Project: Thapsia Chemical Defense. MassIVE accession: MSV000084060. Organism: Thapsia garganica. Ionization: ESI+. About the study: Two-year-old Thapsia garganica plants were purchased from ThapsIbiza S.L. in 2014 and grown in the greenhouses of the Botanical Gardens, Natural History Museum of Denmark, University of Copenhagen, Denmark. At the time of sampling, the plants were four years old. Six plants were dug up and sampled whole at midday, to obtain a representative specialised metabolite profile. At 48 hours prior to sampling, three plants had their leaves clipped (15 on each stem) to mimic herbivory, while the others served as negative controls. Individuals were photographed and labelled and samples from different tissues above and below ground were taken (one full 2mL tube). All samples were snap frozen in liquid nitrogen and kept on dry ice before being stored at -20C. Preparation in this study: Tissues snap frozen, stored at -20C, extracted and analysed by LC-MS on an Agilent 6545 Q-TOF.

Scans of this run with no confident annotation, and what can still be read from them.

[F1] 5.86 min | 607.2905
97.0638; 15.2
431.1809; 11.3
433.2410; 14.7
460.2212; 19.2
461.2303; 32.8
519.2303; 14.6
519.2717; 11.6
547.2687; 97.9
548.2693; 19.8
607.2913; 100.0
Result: Best ion formula, uncertain: C36H39N4O5+. Estimated probability 0.59.
Peak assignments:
  97.0638: C6H9O+
  460.2212: C27H30N3O4+
  519.2717: C33H35N4O2+ loss of C3H4O3
  547.2687: C34H35N4O3+ loss of C2H4O2
  607.2913: C36H39N4O5+ (precursor)

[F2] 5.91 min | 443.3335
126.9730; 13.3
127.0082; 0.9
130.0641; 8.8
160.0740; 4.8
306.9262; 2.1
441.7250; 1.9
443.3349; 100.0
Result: Best ion formula, uncertain: C23H48NaO6+. This scan alone may not settle the call.

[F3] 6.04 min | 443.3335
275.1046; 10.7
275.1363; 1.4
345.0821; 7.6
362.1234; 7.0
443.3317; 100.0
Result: Best ion formula, uncertain: C23H48NaO6+. This scan alone may not settle the call.

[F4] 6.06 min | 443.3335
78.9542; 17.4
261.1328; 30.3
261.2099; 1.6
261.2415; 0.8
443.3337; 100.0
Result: Best ion formula, uncertain: C23H48NaO6+. This scan alone may not settle the call.

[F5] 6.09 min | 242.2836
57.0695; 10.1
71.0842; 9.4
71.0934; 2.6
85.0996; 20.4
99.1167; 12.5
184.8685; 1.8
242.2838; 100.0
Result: Ion formula C16H36N+; adduct and structure open. Class: Organonitrogen compounds. Estimated probability 1.00.
Peak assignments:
  57.0695: C4H9+
  71.0842: C5H11+
  99.1167: C7H15+
  242.2838: C16H36N+ (precursor)

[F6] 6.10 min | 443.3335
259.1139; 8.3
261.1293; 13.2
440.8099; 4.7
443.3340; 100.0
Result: Best ion formula, uncertain: C23H48NaO6+. Class: Organooxygen compounds. Estimated probability 0.87.
Peak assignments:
  259.1139: C10H20NaO6+
  261.1293: C10H22NaO6+
  443.3340: C23H48NaO6+ (precursor)
Possible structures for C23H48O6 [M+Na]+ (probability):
  CCCCCCCCC(CCCC)OCCOCCOCCOCCOCCO, p=14%
  2-[2-[2-[2-(2-tridecoxyethoxy)ethoxy]ethoxy]ethoxy]ethanol, CCCCCCCCCCCCCOCCOCCOCCOCCOCCO, p=8%
  CCCCCCCC(CCCCC)OCCOCCOCCOCCOCCO, p=6%
  CC(C)CCCCCCCCCCOCCOCCOCCOCCOCCO, p=4%
  CCCCCCCCCC(CCC)OCCOCCOCCOCCOCCO, p=4%
  not listed, p=64%

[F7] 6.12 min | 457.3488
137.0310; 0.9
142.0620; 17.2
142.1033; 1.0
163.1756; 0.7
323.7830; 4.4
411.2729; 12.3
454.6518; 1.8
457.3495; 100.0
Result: Best ion formula, uncertain: C24H50NaO6+. This scan alone may not settle the call.

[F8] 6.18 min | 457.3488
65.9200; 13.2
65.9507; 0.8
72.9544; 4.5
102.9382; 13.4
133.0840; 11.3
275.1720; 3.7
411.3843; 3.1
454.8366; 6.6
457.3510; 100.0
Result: Best ion formula, uncertain: C24H50NaO6+. This scan alone may not settle the call.

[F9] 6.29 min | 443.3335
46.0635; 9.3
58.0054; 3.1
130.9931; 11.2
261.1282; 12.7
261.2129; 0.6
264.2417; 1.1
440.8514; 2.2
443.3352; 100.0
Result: Best ion formula, uncertain: C23H48NaO6+. This scan alone may not settle the call.

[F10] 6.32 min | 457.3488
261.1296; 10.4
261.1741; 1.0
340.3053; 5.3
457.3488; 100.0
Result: Best ion formula, uncertain: C24H50NaO6+. This scan alone may not settle the call. Estimated probability 0.69.
Peak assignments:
  261.1296: C10H22NaO6+
  457.3488: C24H50NaO6+ (precursor)
Possible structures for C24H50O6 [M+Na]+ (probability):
  CCCCCCCCCCCCCCOCCOCCOCCOCCOCCO, p=17%
  not listed, p=83%

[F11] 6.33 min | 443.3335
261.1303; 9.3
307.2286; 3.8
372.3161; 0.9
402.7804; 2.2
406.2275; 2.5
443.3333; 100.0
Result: Best ion formula, uncertain: C23H48NaO6+. This scan alone may not settle the call. Estimated probability 0.86.
Peak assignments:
  261.1303: C10H22NaO6+
  443.3333: C23H48NaO6+ (precursor)
Possible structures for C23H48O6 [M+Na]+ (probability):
  2-[2-[2-[2-(2-tridecoxyethoxy)ethoxy]ethoxy]ethoxy]ethanol, CCCCCCCCCCCCCOCCOCCOCCOCCOCCO, p=21%
  CC(C)CCCCCCCCCCOCCOCCOCCOCCOCCO, p=4%
  CC(C)CC(C)CCCC(C)CCOCCOCCOCCOCCOCCO, p=3%
  not listed, p=72%

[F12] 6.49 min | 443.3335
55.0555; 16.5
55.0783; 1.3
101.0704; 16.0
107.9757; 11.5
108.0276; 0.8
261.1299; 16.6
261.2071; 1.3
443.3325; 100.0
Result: Best ion formula, uncertain: C23H48NaO6+. This scan alone may not settle the call.

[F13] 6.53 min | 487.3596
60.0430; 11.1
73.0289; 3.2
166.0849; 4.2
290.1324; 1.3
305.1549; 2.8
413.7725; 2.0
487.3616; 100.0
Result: Best ion formula, uncertain: C25H52NaO7+. This scan alone may not settle the call.

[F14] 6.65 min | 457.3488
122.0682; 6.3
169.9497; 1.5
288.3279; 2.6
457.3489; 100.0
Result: Best ion formula, uncertain: C24H50NaO6+. This scan alone may not settle the call.

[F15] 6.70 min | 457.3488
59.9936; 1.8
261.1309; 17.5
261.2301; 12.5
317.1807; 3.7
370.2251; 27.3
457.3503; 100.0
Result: Best ion formula, uncertain: C24H50NaO6+. This scan alone may not settle the call.

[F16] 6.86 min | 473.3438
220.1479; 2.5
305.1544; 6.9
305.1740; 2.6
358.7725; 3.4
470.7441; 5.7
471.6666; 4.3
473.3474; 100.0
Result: Best ion formula, uncertain: C24H50NaO7+. This scan alone may not settle the call.

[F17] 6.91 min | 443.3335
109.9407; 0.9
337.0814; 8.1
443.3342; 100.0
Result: Best ion formula, uncertain: C23H48NaO6+. This scan alone may not settle the call.

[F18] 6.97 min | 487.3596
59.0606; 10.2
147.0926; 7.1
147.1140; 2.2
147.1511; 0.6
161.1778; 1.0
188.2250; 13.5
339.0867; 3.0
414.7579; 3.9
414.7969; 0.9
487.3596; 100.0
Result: Best ion formula, uncertain: C25H52NaO7+. This scan alone may not settle the call.

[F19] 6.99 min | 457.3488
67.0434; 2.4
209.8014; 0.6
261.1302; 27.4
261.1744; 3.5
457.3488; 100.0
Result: Best ion formula, uncertain: C24H50NaO6+. This scan alone may not settle the call. Estimated probability 0.69.
Peak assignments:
  261.1302: C10H22NaO6+
  457.3488: C24H50NaO6+ (precursor)
Possible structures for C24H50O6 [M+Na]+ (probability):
  CCCCCCCCCCCCCCOCCOCCOCCOCCOCCO, p=24%
  not listed, p=76%

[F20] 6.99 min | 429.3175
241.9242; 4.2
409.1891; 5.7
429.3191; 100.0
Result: Best ion formula, uncertain: C22H46NaO6+. This scan alone may not settle the call.

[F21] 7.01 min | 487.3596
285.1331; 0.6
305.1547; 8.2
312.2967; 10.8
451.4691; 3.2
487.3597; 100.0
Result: Best ion formula, uncertain: C25H52NaO7+. This scan alone may not settle the call.

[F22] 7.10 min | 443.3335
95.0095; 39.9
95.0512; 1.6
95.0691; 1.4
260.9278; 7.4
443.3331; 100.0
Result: C23H48NaO6+; most likely C23H48O6 as [M+Na]+. No structure assigned. Class: Organooxygen compounds. This scan alone may not settle the call. Estimated probability 0.72.
Possible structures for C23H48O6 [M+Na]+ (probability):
  CCCCCCCCCCCC(C)OCCOCCOCCOCCOCCO (in silico), p=5%
  2-[2-[2-[2-(2-tridecoxyethoxy)ethoxy]ethoxy]ethoxy]ethanol, CCCCCCCCCCCCCOCCOCCOCCOCCOCCO, p=5%
  CCCCCCCCCC(CCC)OCCOCCOCCOCCOCCO, p=3%
  not listed, p=87%

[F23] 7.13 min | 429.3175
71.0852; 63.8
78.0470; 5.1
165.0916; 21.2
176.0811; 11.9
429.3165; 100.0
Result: Best ion formula, uncertain: C22H46NaO6+. This scan alone may not settle the call. Estimated probability 0.70.
Peak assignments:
  71.0852: C5H11+
  165.0916: C10H13O2+
  429.3165: C22H46NaO6+ (precursor)

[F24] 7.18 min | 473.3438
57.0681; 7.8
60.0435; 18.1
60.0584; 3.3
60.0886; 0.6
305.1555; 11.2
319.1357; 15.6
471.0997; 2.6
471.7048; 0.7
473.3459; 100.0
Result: Best ion formula, uncertain: C24H50NaO7+.

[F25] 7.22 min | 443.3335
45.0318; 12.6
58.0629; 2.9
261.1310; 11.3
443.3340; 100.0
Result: Best ion formula, uncertain: C23H48NaO6+. This scan alone may not settle the call.

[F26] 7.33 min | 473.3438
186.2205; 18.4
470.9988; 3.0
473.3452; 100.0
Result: Best ion formula, uncertain: C24H50NaO7+. This scan alone may not settle the call.

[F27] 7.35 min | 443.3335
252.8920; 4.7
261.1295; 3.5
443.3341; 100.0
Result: Best ion formula, uncertain: C23H48NaO6+. This scan alone may not settle the call.

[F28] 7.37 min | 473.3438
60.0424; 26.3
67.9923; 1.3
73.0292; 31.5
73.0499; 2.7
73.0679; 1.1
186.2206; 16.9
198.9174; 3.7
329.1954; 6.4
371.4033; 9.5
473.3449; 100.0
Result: Best ion formula, uncertain: C24H50NaO7+. This scan alone may not settle the call.

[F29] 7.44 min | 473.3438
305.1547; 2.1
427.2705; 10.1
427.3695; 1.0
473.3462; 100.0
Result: Best ion formula, uncertain: C24H50NaO7+. This scan alone may not settle the call.

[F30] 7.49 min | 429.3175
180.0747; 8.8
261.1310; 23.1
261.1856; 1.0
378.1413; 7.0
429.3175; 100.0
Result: Best ion formula, uncertain: C22H46NaO6+. This scan alone may not settle the call. Estimated probability 0.67.
Peak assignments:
  261.1310: C10H22NaO6+
  429.3175: C22H46NaO6+ (precursor)
